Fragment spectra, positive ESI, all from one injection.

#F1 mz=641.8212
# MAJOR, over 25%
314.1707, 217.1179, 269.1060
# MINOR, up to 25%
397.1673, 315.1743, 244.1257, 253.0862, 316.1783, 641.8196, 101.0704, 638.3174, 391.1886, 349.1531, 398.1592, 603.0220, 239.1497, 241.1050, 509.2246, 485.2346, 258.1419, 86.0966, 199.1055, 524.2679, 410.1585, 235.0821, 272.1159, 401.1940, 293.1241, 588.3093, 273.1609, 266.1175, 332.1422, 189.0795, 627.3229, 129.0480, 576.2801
Low-mass fragments fit 101.0704 C4H9N2O+, 86.0966 C5H12N+. RT 2.6 min.

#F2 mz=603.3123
# MAJOR, over 25%
244.1294 [C10H18N3O4+]
# MINOR, up to 25%
197.1284 [C10H17N2O2+], 147.0755 [C5H11N2O3+], 169.1356, 136.0756 [C8H10NO+], 245.1325, 261.1249, 407.1928, 217.1169, 603.3108 [precursor], 360.1925, 227.1020, 233.1288 [C13H17N2O2+], 504.2505, 198.1349, 314.1729, 130.0473, 342.1836, 170.1408, 458.2571, 457.2521, 200.1109, 505.2405, 126.0526, 246.1329, 361.1898, 279.1428, 327.1874, 153.0822, 137.0743, 148.0730, 184.0781, 150.0662, 202.1360
[M+H]+ of C29H42N6O8; probably CC(C)C(N)C(=O)N1CCCC1C(=O)NC(Cc1ccc(O)cc1)C(=O)N1CCCC1C(=O)NC(CCC(N)=O)C(=O)O or a near isomer. Likely class: Polypeptides. (p = 0.79). RT 2.6 min.
Ranked candidates for C29H42N6O8 [M+H]+: CC(C)C(N)C(=O)N1CCCC1C(=O)NC(Cc1ccc(O)cc1)C(=O)N1CCCC1C(=O)NC(CCC(N)=O)C(=O)O (0.79) | something else (0.21)

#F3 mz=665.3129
# MAJOR, over 25%
203.1032, 244.1276, 136.0765 [C8H10NO+], 350.1317
# MINOR, up to 25%
435.2222, 300.1558, 306.1163, 463.2159, 366.1666, 419.2063, 367.1622, 229.1215, 301.1536, 204.0986 [C7H14N3O4+], 249.1562 [C9H21N4O4+], 665.3156, 261.1313, 159.0759 [C6H11N2O3+], 436.2274, 207.1200, 417.2123, 254.1493 [C12H20N3O3+], 217.1209, 391.2119, 447.1593, 233.1278 [C13H17N2O2+], 175.0894, 273.1618, 187.0673, 312.1457, 183.1508 [C10H19N2O+], 314.1726, 348.1556, 532.2677 [C27H38N3O8+], 376.1124, 464.2143
C30H45N6O11+; most likely C30H44N6O11 as [M+H]+. No structure assigned. Likely class: Polypeptides. (p = 0.89). RT 2.6 min.

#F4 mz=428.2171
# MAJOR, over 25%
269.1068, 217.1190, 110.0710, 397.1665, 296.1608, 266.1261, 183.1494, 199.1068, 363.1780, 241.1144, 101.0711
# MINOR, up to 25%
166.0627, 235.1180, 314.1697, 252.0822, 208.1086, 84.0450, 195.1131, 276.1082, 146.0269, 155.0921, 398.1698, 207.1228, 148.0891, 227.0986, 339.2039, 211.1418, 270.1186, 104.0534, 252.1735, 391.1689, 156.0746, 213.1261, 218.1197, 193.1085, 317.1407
Low-mass fragments fit 101.0711 C4H9N2O+, 84.0450 C4H6NO+. Possible markers: 84.0450 (glutamate or glutamine fragment). RT 2.6 min.

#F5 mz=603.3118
# MAJOR, over 25%
244.1284 [C10H18N3O4+]
# MINOR, up to 25%
197.1283 [C10H17N2O2+], 245.1313, 147.0761 [C5H11N2O3+], 603.3130 [precursor], 136.0757 [C8H10NO+], 169.1331 [C9H17N2O+], 407.1879, 233.1292 [C13H17N2O2+], 227.1019, 261.1245, 408.1907, 314.1701, 504.2383, 360.1904, 198.1249, 170.1357, 342.1770, 390.1693, 148.0754, 246.1338, 217.1211, 262.1251, 505.2401, 226.1198, 332.1474, 199.1286, 458.2431, 153.1364, 331.1582, 358.1689, 229.1020, 234.1284
[M+H]+ of C29H42N6O8; probably CC(C)C(N)C(=O)N1CCCC1C(=O)NC(Cc1ccc(O)cc1)C(=O)N1CCCC1C(=O)NC(CCC(N)=O)C(=O)O or a near isomer. Likely class: Polypeptides. (p = 0.79). RT 2.6 min.
Ranked candidates for C29H42N6O8 [M+H]+: CC(C)C(N)C(=O)N1CCCC1C(=O)NC(Cc1ccc(O)cc1)C(=O)N1CCCC1C(=O)NC(CCC(N)=O)C(=O)O (0.79) | something else (0.21)

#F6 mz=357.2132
# MAJOR, over 25%
226.1198, 115.0853 [C5H11N2O+], 129.1014 [C6H13N2O+], 130.0497 [C5H8NO3+], 198.1272 [C14H16N+], 181.1388, 148.0609 [C5H10NO4+]
# MINOR, up to 25%
197.1263, 227.1172 [C14H15N2O+], 110.0714 [C5H8N3+], 342.2448, 84.0456 [C4H6NO+], 86.0946 [C5H12N+], 155.0857 [C12H11+], 157.1329 [C8H17N2O+], 244.1687, 339.2087, 228.1702 [C11H22N3O2+], 201.1216 [C9H17N2O3+], 184.0979 [C9H14NO3+], 242.1490 [C11H20N3O3+], 208.1061 [C10H14N3O2+], 211.1500, 214.1505, 228.1338 [C10H18N3O3+], 245.1238 [C9H17N4O4+], 213.0875 [C9H13N2O4+], 215.1406, 87.0458 [C4H7O2+], 101.0729, 132.1024 [C6H14NO2+], 217.1329 [C13H17N2O+], 189.0836, 288.1148, 198.1565, 209.0912 [C10H13N2O3+]
Ion formula probably C16H29N4O5+. (p = 0.81). RT 2.6 min.

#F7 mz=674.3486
# MAJOR, over 25%
244.1291
# MINOR, up to 25%
504.2468, 245.1311, 147.0756 [C5H11N2O3+], 233.1287 [C13H17N2O2+], 261.1223, 407.1950, 268.1687 [C18H22NO+], 505.2489, 227.1033, 314.1684, 269.1730, 234.1388, 171.1147, 217.1196, 143.1189, 674.3552 [precursor], 261.1559, 187.1418, 672.3861, 332.1449, 226.1134, 130.0489, 172.1170, 148.0788, 217.0809
Tentatively CC(N)C(=O)NC(C(=O)N1CCCC1C(=O)NC(Cc1ccc(O)cc1)C(=O)N1CCCC1C(=O)NC(CCC(N)=O)C(=O)O)C(C)C or a related isomer (C32H47N7O9, [M+H]+). (p = 0.50). RT 2.7 min.
Ranked candidates for C32H47N7O9 [M+H]+: CC(N)C(=O)NC(C(=O)N1CCCC1C(=O)NC(Cc1ccc(O)cc1)C(=O)N1CCCC1C(=O)NC(CCC(N)=O)C(=O)O)C(C)C (0.50) | something else (0.50)

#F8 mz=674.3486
# MAJOR, over 25%
244.1292
# MINOR, up to 25%
504.2440, 245.1330, 233.1282 [C13H17N2O2+], 147.0760 [C5H11N2O3+], 261.1252, 268.1652 [C13H22N3O3+], 407.1923, 505.2454, 227.1040, 171.1142, 246.1345, 234.1329, 143.1165, 674.3536 [precursor], 262.1281
Tentatively CC(N)C(=O)NC(C(=O)N1CCCC1C(=O)NC(Cc1ccc(O)cc1)C(=O)N1CCCC1C(=O)NC(CCC(N)=O)C(=O)O)C(C)C or a related isomer (C32H47N7O9, [M+H]+). (p = 0.51). RT 2.7 min.
Ranked candidates for C32H47N7O9 [M+H]+: CC(N)C(=O)NC(C(=O)N1CCCC1C(=O)NC(Cc1ccc(O)cc1)C(=O)N1CCCC1C(=O)NC(CCC(N)=O)C(=O)O)C(C)C (0.51) | something else (0.49)

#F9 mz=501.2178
# MAJOR, over 25%
197.1293 [C10H17N2O2+], 241.0837, 259.0925 [C10H15N2O6+], 244.1286 [C10H18N3O4+], 130.0499 [C5H8NO3+], 102.0545 [C4H8NO2+], 148.0579, 225.1212
# MINOR, up to 25%
195.0767 [C9H11N2O3+], 169.1313, 242.0843, 198.1288 [C14H16N+], 84.0441 [C4H6NO+], 147.0797 [C10H11O+], 494.2908, 223.0670 [C5H11N4O6+], 260.0910 [C14H14NO4+], 189.0895, 201.1228 [C9H17N2O3+], 86.0987, 116.0698 [C5H10NO2+], 126.0606, 226.1201, 171.1120 [C8H15N2O2+], 326.1787, 155.0836 [C12H11+], 354.1743 [C14H28NO9+], 103.0630, 211.1460, 209.1306, 308.1734, 227.0684, 141.0653 [C6H9N2O2+], 156.1004, 159.0603, 327.1620
C21H33N4O10+; most likely C21H32N4O10 as [M+H]+. No structure assigned. Likely class: Polypeptides. (p = 0.84). RT 2.7 min.
Ranked candidates for C21H32N4O10 [M+H]+: CC(C)CC(NC(=O)C1CCC(=O)N1)C(=O)NC(CCC(=O)O)C(=O)NC(CCC(=O)O)C(=O)O (in silico) (0.08) | CCC(C)C(NC(=O)C1CCC(=O)N1)C(=O)NC(CCC(=O)O)C(=O)NC(CCC(=O)O)C(=O)O (in silico) (0.07) | something else (0.85)

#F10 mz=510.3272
# MAJOR, over 25%
213.1239 [C10H17N2O3+], 199.1447 [C10H19N2O2+]
# MINOR, up to 25%
171.1502 [C9H19N2O+], 116.0702 [C5H10NO2+], 214.1247, 86.0954 [C5H12N+], 152.0693, 142.0845, 226.1568, 197.1262, 363.1699, 169.1341, 148.0831, 147.0759, 217.1181, 219.0827, 284.1461, 96.0803, 255.0667, 112.0843, 171.1146, 312.1959, 186.1252, 217.0915, 160.0574, 209.0378, 279.1442, 210.1705, 296.2060, 225.1306, 376.1259, 85.0473, 203.1443, 257.0648, 111.0562, 159.0744
[M+H]+ of C25H43N5O6; probably CC(C)C(N)C(=O)NC(C(=O)NC(C(=O)N1CCCC1C(=O)N1CCCC1C(=O)O)C(C)C)C(C)C or a near isomer. Likely class: Polypeptides. (p = 0.74). RT 2.7 min.
Ranked candidates for C25H43N5O6 [M+H]+: CC(C)C(N)C(=O)NC(C(=O)NC(C(=O)N1CCCC1C(=O)N1CCCC1C(=O)O)C(C)C)C(C)C (0.74) | something else (0.26)

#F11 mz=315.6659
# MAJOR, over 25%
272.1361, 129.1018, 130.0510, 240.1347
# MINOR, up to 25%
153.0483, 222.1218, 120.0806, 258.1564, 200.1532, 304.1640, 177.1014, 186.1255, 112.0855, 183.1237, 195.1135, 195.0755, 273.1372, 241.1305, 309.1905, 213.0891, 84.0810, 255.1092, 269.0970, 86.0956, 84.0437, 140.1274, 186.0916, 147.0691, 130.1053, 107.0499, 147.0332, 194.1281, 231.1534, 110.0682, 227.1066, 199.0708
Low-mass fragments fit 86.0956 C5H12N+, 84.0810 C5H10N+. RT 2.8 min.

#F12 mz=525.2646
# MAJOR, over 25%
244.1291 [C10H18N3O4+], 147.0770 [C5H11N2O3+]
# MINOR, up to 25%
245.1307, 227.1046, 130.0488 [C5H8NO3+], 357.2186 [C21H29N2O3+], 226.1175 [C10H16N3O3+], 228.1041, 148.0789, 246.1271, 169.0622, 233.1295, 110.0721, 209.1015, 314.1622, 213.1225, 143.1178, 213.0839, 187.0736, 115.0861, 229.1540, 171.1161, 504.2471, 342.6607, 142.1247, 221.1308, 266.1165, 340.1904, 505.2276, 197.1318, 217.1149, 419.7164, 296.1889, 136.0454, 183.1137, 242.1488
C23H37N6O8+; most likely C23H36N6O8 as [M+H]+. No structure assigned. Likely class: Polypeptides. (p = 0.88). RT 2.8 min.
Ranked candidates for C23H36N6O8 [M+H]+: CC(C)CC(NC(=O)CNC(=O)C1CCC(=O)N1)C(=O)N1CCCC1C(=O)NC(CCC(N)=O)C(=O)O (in silico) (0.06) | CCC(C)C(NC(=O)CNC(=O)C1CCC(=O)N1)C(=O)N1CCCC1C(=O)NC(CCC(N)=O)C(=O)O (in silico) (0.04) | something else (0.90)

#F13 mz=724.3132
# MAJOR, over 25%
437.2033, 185.0936 [C8H13N2O3+], 217.0846, 438.2071
# MINOR, up to 25%
253.1203, 288.1165, 508.2366, 724.3149 [precursor], 619.2659, 314.1498 [C17H20N3O3+], 157.0976 [C7H13N2O2+], 235.1080 [C12H15N2O3+], 601.2595, 454.1916, 167.0831 [C8H11N2O2+], 419.1930, 332.1613, 120.0795 [C8H10N+], 472.1940, 312.1185, 340.1530, 254.1220, 207.1122 [C11H15N2O2+], 385.1715, 244.1307, 260.1230, 186.0979, 403.1951, 213.1232 [C10H17N2O3+], 494.2110, 313.1232, 230.1119, 215.1446 [C15H19O+], 322.1414, 169.0967 [C8H13N2O2+], 237.0870
C31H46N7O13+; most likely C31H45N7O13 as [M+H]+. No structure assigned. Likely class: Polypeptides. (p = 0.88). RT 2.8 min.
Ranked candidates for C31H45N7O13 [M+H]+: CC(NC(=O)C(CCC(=O)O)NC(=O)C(N)CO)C(=O)N1CCCC1C(=O)NC(CO)C(=O)NC(Cc1ccccc1)C(=O)NC(CO)C(=O)O (in silico) (0.16) | CC(NC(=O)C(CO)NC(=O)C(N)CCC(=O)O)C(=O)N1CCCC1C(=O)NC(CO)C(=O)NC(Cc1ccccc1)C(=O)NC(CO)C(=O)O (in silico) (0.04) | something else (0.80)

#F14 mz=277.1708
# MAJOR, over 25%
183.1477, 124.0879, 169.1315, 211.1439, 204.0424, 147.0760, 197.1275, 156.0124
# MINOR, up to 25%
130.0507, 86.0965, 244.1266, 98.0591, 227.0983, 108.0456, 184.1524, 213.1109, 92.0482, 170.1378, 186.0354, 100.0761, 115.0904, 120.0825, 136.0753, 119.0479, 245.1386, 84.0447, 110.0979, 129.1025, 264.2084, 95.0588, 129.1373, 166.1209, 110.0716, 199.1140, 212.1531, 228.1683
Low-mass fragments fit 129.1373 C7H17N2+, 110.0979 C7H12N+, 86.0965 C5H12N+. Possible markers: 86.0965 (leucine or isoleucine immonium). RT 2.8 min.

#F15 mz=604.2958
# MAJOR, over 25%
261.1227 [C14H17N2O3+], 326.1700, 227.1028 [C10H15N2O4+], 233.1284 [C13H17N2O2+], 197.1270, 489.2345 [C24H33N4O7+], 136.0765 [C8H10NO+], 169.1328 [C9H17N2O+], 604.2996 [precursor], 441.2357, 360.1877
# MINOR, up to 25%
490.2372, 245.1138 [C10H17N2O5+], 228.1072, 234.1351, 327.1739, 229.1207, 461.2385, 342.1778, 116.0708 [C5H10NO2+], 201.1218, 361.1929, 209.0922 [C10H13N2O3+], 262.1259, 244.1298 [C10H18N3O4+], 328.1732, 198.1302, 110.0746, 332.1958, 601.2892, 298.1690, 215.1180 [C13H15N2O+], 217.1372, 344.1778, 357.2130, 183.1512 [C10H19N2O+]
[M+H]+ of C29H41N5O9; probably beta-casochemotide-1, CC(C)C(NC(=O)C1CCCN1C(=O)C(N)Cc1ccc(O)cc1)C(=O)NC(CCC(=O)O)C(=O)N1CCCC1C(=O)O or a near isomer. Likely class: Polypeptides. (p = 0.73). RT 2.8 min.
Ranked candidates for C29H41N5O9 [M+H]+: beta-casochemotide-1, CC(C)C(NC(=O)C1CCCN1C(=O)C(N)Cc1ccc(O)cc1)C(=O)NC(CCC(=O)O)C(=O)N1CCCC1C(=O)O (0.73) | something else (0.27)

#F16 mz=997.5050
# MAJOR, over 25%
997.5092 [precursor], 684.3475, 604.2973
# MINOR, up to 25%
685.3487, 474.2158, 605.3007, 314.1695, 524.3107, 686.3543, 230.1145, 446.2137, 571.2649, 657.3494, 476.2675, 475.2068, 489.2402, 525.3129, 315.1739, 631.3359, 344.1862, 217.1191, 490.2348, 476.2091, 652.3846, 606.2995, 272.1721 [C11H22N5O3+], 551.2412, 116.0682, 229.1479, 376.1689, 676.3477, 218.1199, 224.1007, 805.2969, 346.1403, 442.1815
Ion formula probably C46H69N12O13+. (p = 0.58). RT 2.9 min.

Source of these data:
Acquired on: maXis
Treatment: Phenalanocholic acid
Time: 12 h
Setting: bioreactor
Dataset: Bile Acid Bioreactor Samples
Repository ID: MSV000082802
